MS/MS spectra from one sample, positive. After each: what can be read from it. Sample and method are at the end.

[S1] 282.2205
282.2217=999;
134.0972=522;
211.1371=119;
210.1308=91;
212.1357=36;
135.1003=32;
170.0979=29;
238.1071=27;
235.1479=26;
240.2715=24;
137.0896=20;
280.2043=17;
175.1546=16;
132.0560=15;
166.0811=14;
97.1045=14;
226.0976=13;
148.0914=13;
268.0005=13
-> Ion formula C20H28N+; adduct and structure open. This scan alone may not settle the call. Observed at 9.8 min.

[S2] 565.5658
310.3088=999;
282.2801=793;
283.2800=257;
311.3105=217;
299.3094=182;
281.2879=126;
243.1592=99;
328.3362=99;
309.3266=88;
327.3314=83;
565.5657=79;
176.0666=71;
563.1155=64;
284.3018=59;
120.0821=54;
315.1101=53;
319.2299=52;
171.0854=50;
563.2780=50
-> Ion formula C36H73N2O2+; adduct and structure open. This scan alone may not settle the call. Observed at 8.9 min.

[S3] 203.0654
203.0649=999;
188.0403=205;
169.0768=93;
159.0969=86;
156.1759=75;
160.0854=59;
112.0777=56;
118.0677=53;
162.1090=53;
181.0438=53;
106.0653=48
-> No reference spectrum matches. Formula: undetermined. Neutral losses: H2S to 169.0768. Observed at 10.0 min.

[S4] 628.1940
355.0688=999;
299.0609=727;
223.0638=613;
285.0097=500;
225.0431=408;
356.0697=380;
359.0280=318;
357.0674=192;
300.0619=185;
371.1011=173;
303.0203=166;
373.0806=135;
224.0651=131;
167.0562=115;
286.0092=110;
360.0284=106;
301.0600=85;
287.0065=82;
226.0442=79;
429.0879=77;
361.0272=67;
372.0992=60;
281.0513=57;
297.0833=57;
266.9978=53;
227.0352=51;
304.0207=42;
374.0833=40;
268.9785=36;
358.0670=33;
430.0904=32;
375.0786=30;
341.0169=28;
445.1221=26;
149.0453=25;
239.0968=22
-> Likely siloxane background ion. (p = 0.95). Observed at 10.1 min.

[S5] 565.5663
282.2766=999 C18H36NO+;
310.3116=852;
283.2844=294;
311.3154=261;
299.3053=258 C18H39N2O+;
309.3320=245;
327.3364=208 C20H43N2O+;
281.2977=186;
563.1075=104;
229.1494=83;
300.3120=77;
291.1655=68;
195.0738=63;
159.1125=62 C7H15N2O2+;
289.0772=62;
228.0400=59;
200.0599=57;
327.2252=55;
562.3737=54;
563.3497=54
-> Likely N-[2-(hexadecanoylamino)ethyl]octadecanamide, CCCCCCCCCCCCCCCCCC(=O)NCCNC(=O)CCCCCCCCCCCCCCC or a close isomer (C36H72N2O2, [M+H]+). Likely class: Fatty Acyls. This scan alone may not settle the call. (p = 0.74). Observed at 8.8 min.
Chance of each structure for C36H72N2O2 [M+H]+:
  N-[2-(hexadecanoylamino)ethyl]octadecanamide, CCCCCCCCCCCCCCCCCC(=O)NCCNC(=O)CCCCCCCCCCCCCCC: 0.74
  something else: 0.26

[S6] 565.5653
310.3111=999 C20H40NO+;
282.2790=953 C18H36NO+;
563.1310=280;
283.2831=208;
311.3125=197;
327.3341=150 C20H43N2O+;
309.3301=145;
562.1304=109;
281.2928=96 C18H37N2+;
299.3092=85;
284.2849=49;
328.3380=47;
300.3115=46;
312.3166=27;
229.1430=19;
282.2259=19;
186.0872=18;
140.0708=17;
299.1187=17;
492.0122=17;
563.2978=17;
149.0259=16
-> Best ion formula, uncertain: C36H73N2O2+. The call may need more than this one scan. (p = 0.83). Observed at 9.6 min.
Chance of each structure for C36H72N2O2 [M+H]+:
  N-[2-(hexadecanoylamino)ethyl]octadecanamide, CCCCCCCCCCCCCCCCCC(=O)NCCNC(=O)CCCCCCCCCCCCCCC: 0.11
  CCCCCCCCCCCCCCCC(=O)NCCN(CC)C(=O)CCCCCCCCCCCCCCC (in silico): 0.05
  something else: 0.84

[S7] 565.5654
310.3095=999 C20H40NO+;
282.2793=934 C18H36NO+;
299.3029=232 C18H39N2O+;
311.3121=228;
283.2807=225;
327.3334=169;
309.3283=143;
281.2969=137;
172.0351=31;
563.1276=30;
328.3325=29;
562.1293=26;
300.3078=24;
282.2267=23;
198.1802=21;
253.1002=20;
303.0176=20;
301.1638=19;
357.1541=18;
371.1748=18;
563.3641=18;
293.0479=17
-> Best ion formula, uncertain: C36H73N2O2+. The call may need more than this one scan. (p = 0.82). Observed at 9.7 min.
Chance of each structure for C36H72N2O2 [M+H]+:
  N-[2-(hexadecanoylamino)ethyl]octadecanamide, CCCCCCCCCCCCCCCCCC(=O)NCCNC(=O)CCCCCCCCCCCCCCC: 0.11
  CCCCCCCCCCCCCCCC(=O)NCCN(CC)C(=O)CCCCCCCCCCCCCCC (in silico): 0.05
  something else: 0.84

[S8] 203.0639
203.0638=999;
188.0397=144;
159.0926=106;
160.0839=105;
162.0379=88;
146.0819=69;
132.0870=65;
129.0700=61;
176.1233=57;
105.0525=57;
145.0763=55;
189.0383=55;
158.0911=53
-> Ion formula C11H11N2S+; adduct and structure open. This scan alone may not settle the call. Observed at 10.2 min.

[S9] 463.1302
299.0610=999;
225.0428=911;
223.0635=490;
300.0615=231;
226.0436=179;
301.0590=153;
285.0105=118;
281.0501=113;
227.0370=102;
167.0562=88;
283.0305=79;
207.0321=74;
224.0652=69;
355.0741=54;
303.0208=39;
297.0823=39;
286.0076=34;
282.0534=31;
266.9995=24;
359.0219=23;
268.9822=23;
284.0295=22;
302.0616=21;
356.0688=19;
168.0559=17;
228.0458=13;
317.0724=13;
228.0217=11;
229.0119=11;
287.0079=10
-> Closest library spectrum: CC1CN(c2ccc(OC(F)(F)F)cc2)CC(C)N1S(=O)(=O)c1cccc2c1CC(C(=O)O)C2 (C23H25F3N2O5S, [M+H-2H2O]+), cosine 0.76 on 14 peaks; too weak to name it. Formula: undetermined. Observed at 9.1 min.

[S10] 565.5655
310.3109=999 C20H40NO+;
282.2788=996 C18H36NO+;
311.3134=224;
283.2809=174;
309.3245=173 C20H41N2+;
299.3041=171 C18H39N2O+;
281.2956=151 C18H37N2+;
327.3366=146 C20H43N2O+;
565.5723=42;
328.3408=38;
300.3120=35;
282.2287=21;
312.3230=17;
522.3302=17;
273.0698=16;
109.1010=16;
270.9960=16;
209.0332=15;
252.0745=15;
281.2601=15;
282.1256=15;
310.3818=15;
366.1993=14
-> Likely N-[2-(hexadecanoylamino)ethyl]octadecanamide, CCCCCCCCCCCCCCCCCC(=O)NCCNC(=O)CCCCCCCCCCCCCCC or a close isomer (C36H72N2O2, [M+H]+). Likely class: Fatty Acyls. (p = 0.73). Observed at 9.5 min.
Chance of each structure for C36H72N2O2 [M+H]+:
  N-[2-(hexadecanoylamino)ethyl]octadecanamide, CCCCCCCCCCCCCCCCCC(=O)NCCNC(=O)CCCCCCCCCCCCCCC: 0.73
  something else: 0.27

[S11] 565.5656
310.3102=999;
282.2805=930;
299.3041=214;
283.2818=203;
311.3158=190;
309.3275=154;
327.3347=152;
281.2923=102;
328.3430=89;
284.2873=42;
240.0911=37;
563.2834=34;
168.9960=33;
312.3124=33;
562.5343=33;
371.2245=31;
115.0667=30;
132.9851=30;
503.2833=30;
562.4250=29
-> Ion formula C36H73N2O2+; adduct and structure open. This scan alone may not settle the call. Observed at 10.0 min.

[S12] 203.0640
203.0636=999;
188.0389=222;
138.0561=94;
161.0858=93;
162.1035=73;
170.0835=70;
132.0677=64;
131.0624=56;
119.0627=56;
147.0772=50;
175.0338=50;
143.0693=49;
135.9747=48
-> Ion formula C11H11N2S+; adduct and structure open. This scan alone may not settle the call. Observed at 9.9 min.

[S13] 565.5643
282.2798=999 C18H36NO+;
310.3084=771 C20H40NO+;
281.2970=210;
311.3171=205;
283.2865=132;
327.3363=102 C20H43N2O+;
299.3086=71;
309.3238=68 C20H41N2+;
177.0193=49;
267.1230=38;
201.1311=35;
523.2620=35;
142.9427=35
-> Likely N-[2-(hexadecanoylamino)ethyl]octadecanamide, CCCCCCCCCCCCCCCCCC(=O)NCCNC(=O)CCCCCCCCCCCCCCC or a close isomer (C36H72N2O2, [M+H]+). Likely class: Fatty Acyls. (p = 0.73). Observed at 9.1 min.
Chance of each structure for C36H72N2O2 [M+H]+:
  N-[2-(hexadecanoylamino)ethyl]octadecanamide, CCCCCCCCCCCCCCCCCC(=O)NCCNC(=O)CCCCCCCCCCCCCCC: 0.73
  something else: 0.27

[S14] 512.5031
256.2630=999 C16H34NO+;
283.2619=987 C18H35O2+;
512.5038=437 C32H66NO3+ (precursor);
257.2662=187;
284.2660=134;
274.2723=85 C16H36NO2+;
228.2337=80;
116.0742=40;
311.3120=37;
113.0486=36;
311.2809=36;
111.0469=34;
444.8510=33;
510.2489=30;
102.0947=28;
388.9575=27;
283.1342=27;
189.9548=27;
255.9628=26
-> Ion formula C32H66NO3+; adduct and structure open. This scan alone may not settle the call. (p = 0.95). Observed at 9.4 min.

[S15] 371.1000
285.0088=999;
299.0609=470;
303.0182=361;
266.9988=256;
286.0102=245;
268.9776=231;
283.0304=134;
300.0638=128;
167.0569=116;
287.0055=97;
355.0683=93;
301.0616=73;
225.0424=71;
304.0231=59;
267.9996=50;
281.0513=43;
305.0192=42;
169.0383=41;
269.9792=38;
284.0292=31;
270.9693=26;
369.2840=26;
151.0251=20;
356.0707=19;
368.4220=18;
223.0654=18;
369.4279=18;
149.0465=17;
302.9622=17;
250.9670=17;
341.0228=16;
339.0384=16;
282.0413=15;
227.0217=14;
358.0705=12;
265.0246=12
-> Likely siloxane background ion. (p = 0.95). Observed at 9.6 min.

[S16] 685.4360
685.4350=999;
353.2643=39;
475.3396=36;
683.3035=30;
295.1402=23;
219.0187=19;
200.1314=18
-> Ion formula C42H63NaO4P+; adduct and structure open. Another ion of the same compound would help confirm this. Observed at 10.0 min.

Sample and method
Mass spectrometer: maXis
Method: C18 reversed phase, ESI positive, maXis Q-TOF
Run type: blank
Study: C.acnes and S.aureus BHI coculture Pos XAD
